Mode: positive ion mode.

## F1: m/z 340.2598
96.0808 25 C6H10N+
113.1072 10 C6H13N2+
114.0915 22 C6H12NO+
209.1649 50 C12H21N2O+
226.1913 7 C12H24N3O+
227.1756 22 C12H23N2O2+
322.2490 100 C18H32N3O2+ (H2O lost)
340.2599 81 precursor
Likely O=C1CCCCCNC(=O)CCCCCNC(=O)CCCCCN1 (C18H33N3O3, [M+H]+). Likely class: Lactams. (p = 0.75). RT = 3.8 min.
Ranked candidates for C18H33N3O3 [M+H]+: O=C1CCCCCNC(=O)CCCCCNC(=O)CCCCCN1 75%; something else 25%

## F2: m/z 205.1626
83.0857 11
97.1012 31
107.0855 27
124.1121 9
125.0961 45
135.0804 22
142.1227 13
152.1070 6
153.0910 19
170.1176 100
Unknown. RT = 5.6 min

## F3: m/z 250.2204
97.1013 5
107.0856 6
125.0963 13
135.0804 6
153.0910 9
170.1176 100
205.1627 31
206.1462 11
Neutral losses: C2H7N to 205.1627. RT = 5.6 min

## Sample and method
Source given for the study: environmental samples
Mass spectrometer: Q Exactive
Sample: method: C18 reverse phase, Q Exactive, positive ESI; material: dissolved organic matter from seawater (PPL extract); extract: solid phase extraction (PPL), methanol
Study: Lab ETNP 2017 and 2018
